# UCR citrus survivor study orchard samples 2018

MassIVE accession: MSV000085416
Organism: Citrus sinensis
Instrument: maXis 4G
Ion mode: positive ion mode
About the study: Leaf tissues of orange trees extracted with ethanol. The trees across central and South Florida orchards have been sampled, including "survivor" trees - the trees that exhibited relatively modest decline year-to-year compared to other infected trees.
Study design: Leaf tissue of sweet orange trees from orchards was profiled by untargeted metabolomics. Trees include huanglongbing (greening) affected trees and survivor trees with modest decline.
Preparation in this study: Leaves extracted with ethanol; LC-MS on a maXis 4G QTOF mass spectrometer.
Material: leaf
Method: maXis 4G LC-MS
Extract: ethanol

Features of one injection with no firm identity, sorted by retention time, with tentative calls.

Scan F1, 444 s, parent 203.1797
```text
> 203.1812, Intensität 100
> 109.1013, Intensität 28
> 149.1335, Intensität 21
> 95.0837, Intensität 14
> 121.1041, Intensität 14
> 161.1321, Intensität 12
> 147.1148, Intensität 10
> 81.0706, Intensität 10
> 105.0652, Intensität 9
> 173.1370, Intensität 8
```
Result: Mass differences fit C3H6 to 161.1321. Low-mass fragments fit 161.1321 C12H17+, 109.1013 C8H13+.

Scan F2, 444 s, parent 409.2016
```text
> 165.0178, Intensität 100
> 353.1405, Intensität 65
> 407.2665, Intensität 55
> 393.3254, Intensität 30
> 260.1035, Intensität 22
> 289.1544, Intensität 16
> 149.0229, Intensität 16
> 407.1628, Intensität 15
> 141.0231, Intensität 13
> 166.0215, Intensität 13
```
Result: C25H29O5+; most likely C25H28O5 as [M+H]+. No structure assigned.

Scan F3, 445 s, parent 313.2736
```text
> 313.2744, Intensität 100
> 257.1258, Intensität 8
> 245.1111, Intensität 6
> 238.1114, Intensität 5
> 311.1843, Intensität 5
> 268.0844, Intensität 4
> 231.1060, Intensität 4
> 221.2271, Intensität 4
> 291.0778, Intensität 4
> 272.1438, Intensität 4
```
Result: Tentative composition C19H37O3+. This scan alone may not settle the call.

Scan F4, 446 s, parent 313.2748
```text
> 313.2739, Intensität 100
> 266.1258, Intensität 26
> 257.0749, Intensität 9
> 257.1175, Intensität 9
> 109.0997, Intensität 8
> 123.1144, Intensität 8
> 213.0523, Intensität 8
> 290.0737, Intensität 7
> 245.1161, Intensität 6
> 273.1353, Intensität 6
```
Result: Tentative composition C19H37O3+. This scan alone may not settle the call.

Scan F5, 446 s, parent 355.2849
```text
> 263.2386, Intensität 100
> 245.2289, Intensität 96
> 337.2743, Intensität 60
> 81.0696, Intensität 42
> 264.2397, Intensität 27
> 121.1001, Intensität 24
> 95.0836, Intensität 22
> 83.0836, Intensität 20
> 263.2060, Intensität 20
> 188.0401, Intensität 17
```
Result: Ion formula C21H39O4+; adduct and structure open. Some main peaks are unassigned, so the spectrum may be mixed.

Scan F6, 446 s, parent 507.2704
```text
> 281.0787, Intensität 100 <C10H18O7P+>
> 195.0040, Intensität 71 <C3H9NaO6P+>
> 507.2704, Intensität 70 <C22H45NaO9P+ (precursor)>
> 251.0735, Intensität 32
> 313.2740, Intensität 25 <C19H37O3+ (C3H8NaO6P lost)>
> 259.1017, Intensität 16
> 251.2367, Intensität 14 <C17H31O+>
> 314.2748, Intensität 13
> 282.0854, Intensität 11
> 299.0899, Intensität 11 <C10H20O8P+>
```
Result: Tentative composition C22H45NaO9P+. (p = 0.58)

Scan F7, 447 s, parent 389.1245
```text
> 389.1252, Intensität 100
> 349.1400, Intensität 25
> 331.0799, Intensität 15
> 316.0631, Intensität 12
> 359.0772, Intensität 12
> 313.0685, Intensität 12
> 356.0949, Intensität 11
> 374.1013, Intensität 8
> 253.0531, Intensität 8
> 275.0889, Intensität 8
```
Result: Tentative composition C20H21O8+. This scan alone may not settle the call.

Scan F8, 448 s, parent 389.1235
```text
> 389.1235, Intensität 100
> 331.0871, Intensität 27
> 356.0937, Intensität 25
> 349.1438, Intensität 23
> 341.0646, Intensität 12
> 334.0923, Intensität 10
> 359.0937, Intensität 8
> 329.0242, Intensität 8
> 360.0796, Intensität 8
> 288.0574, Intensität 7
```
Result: Tentative composition C20H21O8+.

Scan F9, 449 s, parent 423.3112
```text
> 423.3128, Intensität 100 <C25H43O5+ (precursor)>
> 179.1438, Intensität 35 <C12H19O+>
> 219.0677, Intensität 14
> 331.2644, Intensität 12 <C22H35O2+ (C3H8O3 lost)>
> 349.2703, Intensität 7
> 147.1168, Intensität 7 <C11H15+>
> 421.2367, Intensität 5
> 244.0611, Intensität 4
> 135.0788, Intensität 3
> 421.3389, Intensität 3
```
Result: Tentative composition C25H43O5+. (p = 0.82)

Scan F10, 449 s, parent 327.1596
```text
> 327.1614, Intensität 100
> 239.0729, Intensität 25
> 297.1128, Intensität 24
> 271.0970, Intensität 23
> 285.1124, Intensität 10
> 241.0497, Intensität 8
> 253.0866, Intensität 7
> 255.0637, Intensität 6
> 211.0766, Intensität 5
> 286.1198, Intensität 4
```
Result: Mass differences fit C3H6 to 285.1124, C4H8 to 271.0970.

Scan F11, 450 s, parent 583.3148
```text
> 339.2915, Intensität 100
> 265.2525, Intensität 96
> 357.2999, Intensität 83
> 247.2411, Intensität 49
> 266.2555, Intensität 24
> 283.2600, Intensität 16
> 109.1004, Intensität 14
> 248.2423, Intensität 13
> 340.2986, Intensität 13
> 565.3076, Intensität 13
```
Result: Tentative composition C27H51O11S+. This scan alone may not settle the call.

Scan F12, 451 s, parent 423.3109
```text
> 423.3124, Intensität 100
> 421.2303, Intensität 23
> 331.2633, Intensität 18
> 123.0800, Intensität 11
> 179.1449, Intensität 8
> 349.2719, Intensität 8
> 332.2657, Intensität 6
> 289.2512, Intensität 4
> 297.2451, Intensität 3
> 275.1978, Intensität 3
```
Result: Tentative composition C25H43O5+.

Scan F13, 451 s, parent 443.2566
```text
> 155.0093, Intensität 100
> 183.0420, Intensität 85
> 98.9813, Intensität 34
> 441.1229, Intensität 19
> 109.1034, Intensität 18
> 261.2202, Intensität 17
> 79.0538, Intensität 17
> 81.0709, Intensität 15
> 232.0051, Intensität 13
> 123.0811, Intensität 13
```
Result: Tentative composition C23H40O6P+. This ion alone may not settle the call.

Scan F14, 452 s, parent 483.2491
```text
> 483.2488, Intensität 100 <C23H41NaO7P+ (precursor)>
> 148.9974, Intensität 40 <C2H7NaO4P+>
> 335.2604, Intensität 13
> 357.2404, Intensität 4
> 336.2635, Intensität 3
> 167.0065, Intensität 3
> 95.0859, Intensität 3 <C7H11+>
> 441.1106, Intensität 2
> 259.0961, Intensität 2 <C15H15O4+>
> 109.1023, Intensität 2
```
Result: Tentatively CCC=CCC=CCC=CCCCCCCCC(=O)OCC(O)COP(=O)(O)OCC or a related isomer (C23H41O7P, [M+Na]+). (p = 0.52).
Candidates for C23H41O7P [M+Na]+, with the chance of each: CCC=CCC=CCC=CCCCCCCCC(=O)OCC(O)COP(=O)(O)OCC (43%); CCC=CCC=CCC=CCCCCCCCC(=O)OC(CO)COP(=O)(O)OCC (in silico) (3%); other (54%)

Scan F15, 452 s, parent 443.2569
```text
> 183.0435, Intensität 100 <C12H7O2+>
> 155.0105, Intensität 45 <C3H8O5P+>
> 261.2154, Intensität 17
> 441.1118, Intensität 16
> 98.9840, Intensität 16 <H4O4P+>
> 441.2107, Intensität 11
> 315.1652, Intensität 10
> 184.0364, Intensität 10
> 365.1403, Intensität 9
> 370.1975, Intensität 9
```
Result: Tentative composition C23H40O6P+. This ion alone may not settle the call. (p = 0.54)

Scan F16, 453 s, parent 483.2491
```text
> 483.2496, Intensität 100 <C23H41NaO7P+ (precursor)>
> 148.9976, Intensität 24 <C2H7NaO4P+>
> 335.2614, Intensität 14
> 336.2623, Intensität 5
> 81.0700, Intensität 4 <C6H9+>
> 357.2397, Intensität 3
> 251.0683, Intensität 2
> 337.2661, Intensität 2
> 121.1002, Intensität 2
> 109.1040, Intensität 2
```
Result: Tentatively CCC=CCC=CCC=CCCCCCCCC(=O)OCC(O)COP(=O)(O)OCC or a related isomer (C23H41O7P, [M+Na]+). (p = 0.52).
Candidates for C23H41O7P [M+Na]+, with the chance of each: CCC=CCC=CCC=CCCCCCCCC(=O)OCC(O)COP(=O)(O)OCC (43%); CCC=CCC=CCC=CCCCCCCCC(=O)OC(CO)COP(=O)(O)OCC (in silico) (3%); other (54%)

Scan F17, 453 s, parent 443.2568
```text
> 183.0434, Intensität 100 <C12H7O2+>
> 155.0124, Intensität 65
> 441.1128, Intensität 35
> 163.1488, Intensität 12 <C12H19+>
> 441.2365, Intensität 11
> 81.0707, Intensität 10 <C6H9+>
> 336.2141, Intensität 9
> 432.2396, Intensität 9
> 212.1223, Intensität 9
> 323.8377, Intensität 9
```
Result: Tentative composition C23H40O6P+. This ion alone may not settle the call. (p = 0.81)

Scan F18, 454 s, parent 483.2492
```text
> 483.2494, Intensität 100 <C23H41NaO7P+ (precursor)>
> 148.9983, Intensität 44 <C2H7NaO4P+>
> 335.2604, Intensität 11
> 357.2379, Intensität 6
> 121.1012, Intensität 4 <C9H13+>
> 167.0080, Intensität 3 <C2H9NaO5P+>
> 336.2589, Intensität 2
> 95.0863, Intensität 2 <C7H11+>
> 109.1013, Intensität 2 <C8H13+>
> 93.0702, Intensität 2 <C7H9+>
```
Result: Tentatively CCC=CCC=CCC=CCCCCCCCC(=O)OCC(O)COP(=O)(O)OCC or a related isomer (C23H41O7P, [M+Na]+). (p = 0.52).
Candidates for C23H41O7P [M+Na]+, with the chance of each: CCC=CCC=CCC=CCCCCCCCC(=O)OCC(O)COP(=O)(O)OCC (43%); CCC=CCC=CCC=CCCCCCCCC(=O)OC(CO)COP(=O)(O)OCC (in silico) (3%); other (54%)

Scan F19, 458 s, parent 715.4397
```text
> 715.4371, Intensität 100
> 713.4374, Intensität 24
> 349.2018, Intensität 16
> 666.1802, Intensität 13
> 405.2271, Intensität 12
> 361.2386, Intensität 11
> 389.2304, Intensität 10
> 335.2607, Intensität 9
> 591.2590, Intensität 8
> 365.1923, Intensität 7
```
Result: Tentative composition C39H64NaO10+. This scan alone may not settle the call.

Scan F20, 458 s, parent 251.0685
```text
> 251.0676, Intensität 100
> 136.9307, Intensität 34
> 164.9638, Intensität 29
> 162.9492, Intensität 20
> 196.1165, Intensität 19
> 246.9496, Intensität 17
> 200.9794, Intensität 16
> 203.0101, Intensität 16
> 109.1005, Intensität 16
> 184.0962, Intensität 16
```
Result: No confident match or formula.

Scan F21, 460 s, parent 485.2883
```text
> 313.2747, Intensität 100 <C19H37O3+ (C3H9O6P lost)>
> 483.2487, Intensität 25
> 314.2772, Intensität 23
> 449.2635, Intensität 8
> 148.9974, Intensität 8
> 259.0955, Intensität 8
> 95.0854, Intensität 8 <C7H11+>
> 155.0135, Intensität 6
> 315.2831, Intensität 3
> 173.0211, Intensität 3
```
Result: Probably LPG 16:0, C22H45O9P, as [M+H]+. (p = 0.75)

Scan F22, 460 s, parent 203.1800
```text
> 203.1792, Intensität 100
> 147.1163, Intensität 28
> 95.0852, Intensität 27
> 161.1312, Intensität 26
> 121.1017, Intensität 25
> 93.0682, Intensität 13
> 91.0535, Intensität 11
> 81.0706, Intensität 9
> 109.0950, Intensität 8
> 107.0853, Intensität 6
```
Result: Ion formula C15H23+; adduct and structure open.

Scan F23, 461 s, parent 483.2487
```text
> 313.2741, Intensität 100 <C19H37O3+ (C4H4NaO4P lost)>
> 483.2484, Intensität 68 <C23H41NaO7P+ (precursor)>
> 148.9977, Intensität 21 <C2H7NaO4P+>
> 375.2539, Intensität 16 <C23H35O4+ (H6NaO3P lost)>
> 229.0337, Intensität 10
> 314.2770, Intensität 10
> 335.2503, Intensität 8
> 241.0694, Intensität 7
> 411.0511, Intensität 7
> 480.3118, Intensität 7
```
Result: Tentatively CCC=CCC=CCC=CCCCCCCCC(=O)OCC(O)COP(=O)(O)OCC or a related isomer (C23H41O7P, [M+Na]+). Likely class: Glycerophospholipids. This scan alone may not settle the call. (p = 0.51).
Candidates for C23H41O7P [M+Na]+, with the chance of each: CCC=CCC=CCC=CCCCCCCCC(=O)OCC(O)COP(=O)(O)OCC (39%); other (61%)

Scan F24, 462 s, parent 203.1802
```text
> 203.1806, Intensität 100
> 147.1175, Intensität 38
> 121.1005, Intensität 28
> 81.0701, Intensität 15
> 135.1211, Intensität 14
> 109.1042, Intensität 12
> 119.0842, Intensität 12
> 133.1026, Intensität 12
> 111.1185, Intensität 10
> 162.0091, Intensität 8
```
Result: Tentative composition C15H23+.

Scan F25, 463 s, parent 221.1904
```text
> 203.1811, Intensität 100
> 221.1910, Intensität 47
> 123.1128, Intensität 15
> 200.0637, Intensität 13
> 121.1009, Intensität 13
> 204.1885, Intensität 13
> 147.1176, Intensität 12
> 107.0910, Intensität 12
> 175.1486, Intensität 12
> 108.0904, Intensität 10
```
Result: Ion formula C15H25O+; adduct and structure open.

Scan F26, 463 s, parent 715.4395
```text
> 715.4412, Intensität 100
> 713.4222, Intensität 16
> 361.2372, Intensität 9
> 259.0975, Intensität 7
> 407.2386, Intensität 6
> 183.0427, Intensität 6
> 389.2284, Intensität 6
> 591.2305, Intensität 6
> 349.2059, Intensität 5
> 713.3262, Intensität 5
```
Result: Tentative composition C39H64NaO10+. This scan alone may not settle the call.

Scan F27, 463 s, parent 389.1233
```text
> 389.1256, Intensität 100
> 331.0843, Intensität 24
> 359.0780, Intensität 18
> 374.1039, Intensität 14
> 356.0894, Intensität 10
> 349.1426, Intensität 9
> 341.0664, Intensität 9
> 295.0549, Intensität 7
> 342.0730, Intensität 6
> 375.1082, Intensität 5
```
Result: Tentative composition C20H21O8+.

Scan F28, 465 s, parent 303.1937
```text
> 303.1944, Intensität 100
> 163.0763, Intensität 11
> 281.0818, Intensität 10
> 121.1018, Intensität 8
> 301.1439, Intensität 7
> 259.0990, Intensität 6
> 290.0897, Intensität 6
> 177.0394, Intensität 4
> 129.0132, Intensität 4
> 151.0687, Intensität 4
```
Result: Tentative composition C17H28NaO3+. This scan alone may not settle the call.

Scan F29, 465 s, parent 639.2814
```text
> 639.2821, Intensität 100 <C36H39N4O7+ (precursor)>
> 449.1942, Intensität 16 <C25H27N3O5+•>
> 565.2480, Intensität 16 <C35H35NO6+•>
> 361.2357, Intensität 11 <C20H31N3O3+•>
> 451.2084, Intensität 10
> 275.1156, Intensität 10 <C15H17NO4+•>
> 537.2567, Intensität 9
> 622.2801, Intensität 8 <C36H38N4O6+•>
> 225.0995, Intensität 8 <C11H15NO4+•>
> 579.1865, Intensität 8
```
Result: Tentative composition C36H39N4O7+. (p = 0.60)

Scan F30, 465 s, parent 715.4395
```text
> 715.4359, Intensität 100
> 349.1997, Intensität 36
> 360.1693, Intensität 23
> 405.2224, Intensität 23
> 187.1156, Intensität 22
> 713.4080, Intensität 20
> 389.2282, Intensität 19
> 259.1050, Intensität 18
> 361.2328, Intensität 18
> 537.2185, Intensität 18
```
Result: Tentative composition C39H64NaO10+. This scan alone may not settle the call.

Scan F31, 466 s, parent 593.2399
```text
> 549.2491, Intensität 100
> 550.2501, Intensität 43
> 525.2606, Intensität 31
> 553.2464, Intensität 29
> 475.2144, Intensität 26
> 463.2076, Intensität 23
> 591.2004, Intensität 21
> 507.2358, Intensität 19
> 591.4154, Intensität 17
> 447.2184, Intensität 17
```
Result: Mass differences fit CO2 to 549.2491.

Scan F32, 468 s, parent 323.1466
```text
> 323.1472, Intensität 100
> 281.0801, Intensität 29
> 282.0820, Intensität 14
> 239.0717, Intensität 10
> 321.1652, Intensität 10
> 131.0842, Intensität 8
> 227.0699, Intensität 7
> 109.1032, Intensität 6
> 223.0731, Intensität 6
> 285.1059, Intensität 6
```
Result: Unknown.

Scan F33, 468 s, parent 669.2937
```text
> 651.2728, Intensität 100
> 411.1007, Intensität 85
> 667.2768, Intensität 66
> 578.2607, Intensität 60 <C32H38N2O8+•>
> 669.2907, Intensität 55 <C37H41N4O8+ (precursor)>
> 652.2677, Intensität 48 <C37H38N3O8+ (NH3 lost)>
> 463.2051, Intensität 44 <C35H27O+>
> 568.2341, Intensität 44 <C34H34NO7+ (C3H7N3O lost)>
> 441.2270, Intensität 41 <C26H33O6+>
> 509.2263, Intensität 37
```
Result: Tentative composition C37H41N4O8+. This scan alone may not settle the call. (p = 0.88)

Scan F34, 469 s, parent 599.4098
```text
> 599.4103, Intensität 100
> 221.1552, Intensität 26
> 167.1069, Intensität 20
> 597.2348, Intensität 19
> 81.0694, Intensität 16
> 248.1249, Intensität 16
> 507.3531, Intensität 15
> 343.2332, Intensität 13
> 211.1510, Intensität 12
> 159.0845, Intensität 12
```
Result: Tentative composition C40H55O4+. This scan alone may not settle the call.
